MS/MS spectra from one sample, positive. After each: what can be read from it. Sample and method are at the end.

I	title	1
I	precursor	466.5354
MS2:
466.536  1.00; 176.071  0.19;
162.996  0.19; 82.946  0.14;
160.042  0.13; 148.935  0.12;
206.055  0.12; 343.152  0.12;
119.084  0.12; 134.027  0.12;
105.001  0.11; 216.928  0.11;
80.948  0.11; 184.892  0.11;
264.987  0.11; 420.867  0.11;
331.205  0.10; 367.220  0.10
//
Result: Best ion formula, uncertain: C32H68N+. This scan alone may not settle the call. Much of the strong signal is not assigned to this ion. RT = 12.7 min

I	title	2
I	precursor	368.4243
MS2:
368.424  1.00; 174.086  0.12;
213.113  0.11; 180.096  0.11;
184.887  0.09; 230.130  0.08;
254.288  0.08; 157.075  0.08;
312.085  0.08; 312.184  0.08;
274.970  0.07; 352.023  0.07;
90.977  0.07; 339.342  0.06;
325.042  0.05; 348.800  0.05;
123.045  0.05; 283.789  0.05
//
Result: Best ion formula, uncertain: C25H54N+. This scan alone may not settle the call. RT = 10.2 min

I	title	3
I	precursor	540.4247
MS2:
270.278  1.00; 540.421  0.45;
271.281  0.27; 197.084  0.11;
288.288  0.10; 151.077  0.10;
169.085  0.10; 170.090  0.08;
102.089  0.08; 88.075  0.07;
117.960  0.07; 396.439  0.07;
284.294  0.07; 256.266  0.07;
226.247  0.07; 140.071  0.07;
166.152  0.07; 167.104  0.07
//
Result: Best ion formula, uncertain: C31H58NO6+. (p = 0.82). RT = 8.0 min.
Fragment ions: m/z 140.071 C7H10NO2+; m/z 169.085 C9H13O3+; m/z 197.084 C13H11NO+•; m/z 270.278 C17H36NO+; m/z 284.294 C18H38NO+; m/z 288.288 C17H38NO2+; m/z 540.421 C31H58NO6+ precursor

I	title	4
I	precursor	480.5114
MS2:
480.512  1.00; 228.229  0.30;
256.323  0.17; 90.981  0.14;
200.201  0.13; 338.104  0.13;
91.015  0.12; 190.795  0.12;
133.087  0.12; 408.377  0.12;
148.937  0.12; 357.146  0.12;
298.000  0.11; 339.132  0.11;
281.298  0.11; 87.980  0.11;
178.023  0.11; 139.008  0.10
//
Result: Best ion formula, uncertain: C32H66NO+. This scan alone may not settle the call. Much of the strong signal is not assigned to this ion. RT = 11.2 min

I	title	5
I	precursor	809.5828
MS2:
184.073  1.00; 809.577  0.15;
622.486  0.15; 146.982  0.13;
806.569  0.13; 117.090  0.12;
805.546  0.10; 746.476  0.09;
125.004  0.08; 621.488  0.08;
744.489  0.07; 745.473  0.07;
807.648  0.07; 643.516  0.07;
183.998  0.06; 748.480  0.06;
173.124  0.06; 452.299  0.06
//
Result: Best ion formula, uncertain: C45H82N2O8P+. RT = 10.6 min.
Fragment ions: m/z 117.090 C6H13O2+; m/z 622.486 C36H67N2O4P+•; m/z 809.577 C45H82N2O8P+ precursor

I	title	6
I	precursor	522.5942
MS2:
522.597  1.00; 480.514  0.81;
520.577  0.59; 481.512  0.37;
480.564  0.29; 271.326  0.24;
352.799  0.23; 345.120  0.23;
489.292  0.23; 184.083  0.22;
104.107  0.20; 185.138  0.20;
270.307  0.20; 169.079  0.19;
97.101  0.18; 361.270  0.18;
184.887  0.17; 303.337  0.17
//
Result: Best ion formula, uncertain: C36H76N+. This scan alone may not settle the call. Much of the strong signal is not assigned to this ion. RT = 10.3 min

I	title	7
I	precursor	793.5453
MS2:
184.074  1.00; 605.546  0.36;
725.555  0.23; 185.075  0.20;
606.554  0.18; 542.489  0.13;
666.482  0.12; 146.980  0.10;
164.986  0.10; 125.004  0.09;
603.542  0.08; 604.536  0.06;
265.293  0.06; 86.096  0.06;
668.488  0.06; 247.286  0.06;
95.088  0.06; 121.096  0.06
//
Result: Best ion formula, uncertain: C44H78N2O8P+. (p = 0.64). RT = 8.1 min.
Fragment ions: m/z 86.096 C5H12N+; m/z 121.096 C4H13N2O2+

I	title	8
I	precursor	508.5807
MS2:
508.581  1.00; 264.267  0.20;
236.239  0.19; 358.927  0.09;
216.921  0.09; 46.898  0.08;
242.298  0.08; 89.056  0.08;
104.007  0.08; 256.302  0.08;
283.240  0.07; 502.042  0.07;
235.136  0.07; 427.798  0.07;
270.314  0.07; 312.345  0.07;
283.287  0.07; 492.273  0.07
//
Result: Best ion formula, uncertain: C35H74N+. RT = 11.3 min

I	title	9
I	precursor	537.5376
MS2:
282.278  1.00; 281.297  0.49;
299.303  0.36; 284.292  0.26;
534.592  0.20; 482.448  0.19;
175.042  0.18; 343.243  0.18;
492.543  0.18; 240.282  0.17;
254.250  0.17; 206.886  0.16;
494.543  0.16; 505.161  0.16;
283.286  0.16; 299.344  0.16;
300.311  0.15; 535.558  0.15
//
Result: Best ion formula, uncertain: C34H69N2O2+. This scan alone may not settle the call. RT = 11.1 min

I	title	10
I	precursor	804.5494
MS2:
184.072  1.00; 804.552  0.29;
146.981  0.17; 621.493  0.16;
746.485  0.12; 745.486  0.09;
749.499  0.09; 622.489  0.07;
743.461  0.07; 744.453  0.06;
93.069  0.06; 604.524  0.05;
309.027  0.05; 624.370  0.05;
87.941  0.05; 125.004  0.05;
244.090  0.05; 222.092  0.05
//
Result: Probably PC 38:7, C46H78NO8P, as [M+H]+. (p = 0.90). RT = 8.3 min.
Fragment ions: m/z 93.069 C7H9+; m/z 222.092 C15H12NO+; m/z 624.370 C33H55NO8P+; m/z 746.485 C43H71O8P+•; m/z 804.552 C46H79NO8P+ precursor

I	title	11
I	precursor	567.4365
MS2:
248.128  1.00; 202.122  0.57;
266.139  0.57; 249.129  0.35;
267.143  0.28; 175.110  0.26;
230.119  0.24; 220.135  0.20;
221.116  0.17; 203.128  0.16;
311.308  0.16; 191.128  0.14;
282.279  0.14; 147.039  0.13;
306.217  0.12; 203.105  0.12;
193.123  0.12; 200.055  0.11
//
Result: Not annotated. RT = 9.8 min

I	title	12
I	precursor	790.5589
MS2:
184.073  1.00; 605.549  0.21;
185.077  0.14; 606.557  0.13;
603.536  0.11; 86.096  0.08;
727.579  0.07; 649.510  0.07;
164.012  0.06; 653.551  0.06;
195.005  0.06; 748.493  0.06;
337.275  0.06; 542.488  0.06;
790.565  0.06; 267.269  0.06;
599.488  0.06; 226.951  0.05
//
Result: Best ion formula, uncertain: C42H81NO10P+. (p = 0.87). RT = 13.2 min.
Fragment ions: m/z 86.096 C5H12N+; m/z 195.005 C5H8O6P+; m/z 267.269 C18H35O+; m/z 337.275 C21H37O3+; m/z 599.488 C35H67O7+; m/z 603.536 C39H71O4+; m/z 605.549 C39H73O4+; m/z 606.557 C35H77NO4P+; m/z 790.565 C42H81NO10P+ precursor

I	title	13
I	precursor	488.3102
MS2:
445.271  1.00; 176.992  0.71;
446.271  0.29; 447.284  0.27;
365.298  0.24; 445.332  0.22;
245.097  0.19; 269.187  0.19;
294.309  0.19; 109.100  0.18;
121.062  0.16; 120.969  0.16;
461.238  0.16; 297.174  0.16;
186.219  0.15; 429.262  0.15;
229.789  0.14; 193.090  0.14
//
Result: A weak lead: LPE O-18:1, C23H48NO6P, [M+Na]+. RT = 7.5 min

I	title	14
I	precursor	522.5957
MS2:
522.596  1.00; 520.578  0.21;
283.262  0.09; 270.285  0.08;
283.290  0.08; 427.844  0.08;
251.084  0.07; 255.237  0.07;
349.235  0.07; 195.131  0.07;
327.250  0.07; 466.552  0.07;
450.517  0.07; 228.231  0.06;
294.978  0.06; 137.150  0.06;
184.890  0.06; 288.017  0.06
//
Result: Best ion formula, uncertain: C36H76N+. RT = 10.9 min

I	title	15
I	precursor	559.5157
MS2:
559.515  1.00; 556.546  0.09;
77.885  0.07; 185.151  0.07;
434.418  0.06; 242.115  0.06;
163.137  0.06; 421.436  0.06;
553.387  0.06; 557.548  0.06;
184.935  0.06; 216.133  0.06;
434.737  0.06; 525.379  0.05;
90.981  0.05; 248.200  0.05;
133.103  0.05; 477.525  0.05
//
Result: The ion is C34H68N2NaO2+. This ion alone may not settle the call. RT = 10.5 min

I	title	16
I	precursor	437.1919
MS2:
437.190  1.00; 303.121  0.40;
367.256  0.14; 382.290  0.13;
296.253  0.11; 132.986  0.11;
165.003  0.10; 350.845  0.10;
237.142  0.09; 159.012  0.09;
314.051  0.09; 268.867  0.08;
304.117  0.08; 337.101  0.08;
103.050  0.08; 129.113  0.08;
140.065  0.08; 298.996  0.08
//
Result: Best ion formula, uncertain: C24H30NaO6+. This scan alone may not settle the call. RT = 6.0 min

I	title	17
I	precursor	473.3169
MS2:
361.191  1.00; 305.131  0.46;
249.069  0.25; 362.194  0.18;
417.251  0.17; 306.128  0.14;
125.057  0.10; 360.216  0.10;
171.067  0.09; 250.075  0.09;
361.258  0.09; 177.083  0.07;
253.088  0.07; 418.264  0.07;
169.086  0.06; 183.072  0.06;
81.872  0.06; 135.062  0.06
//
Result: C29H46O3P+; most likely C29H45O3P as [M+H]+. No structure assigned. Likely class: Benzene and substituted derivatives. This scan alone may not settle the call. (p = 0.88). RT = 9.7 min.
Fragment ions: m/z 305.131 C17H22O3P+; m/z 361.191 C21H30O3P+
Chance of each structure for C29H45O3P [M+H]+: CC(C)(C)c1ccc(OP(C)(=O)Oc2ccc(C(C)(C)C)cc2C(C)(C)C)c(C(C)(C)C)c1 22%; bis(2,4-ditert-butylphenyl) methyl phosphite, COP(Oc1ccc(C(C)(C)C)cc1C(C)(C)C)Oc1ccc(C(C)(C)C)cc1C(C)(C)C 12%; Cc1cc(C(C)(C)C)c(OP(O)Oc2ccc(C(C)(C)C)cc2C(C)(C)C)c(C(C)(C)C)c1 10%; other 56%

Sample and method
Sample origin: Homo sapiens
Mass spectrometer: maXis
This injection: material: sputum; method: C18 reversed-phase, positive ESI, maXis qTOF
Study: Cross Sectional CF Sputum Samples
Keywords: cystic fibrosis, sputum
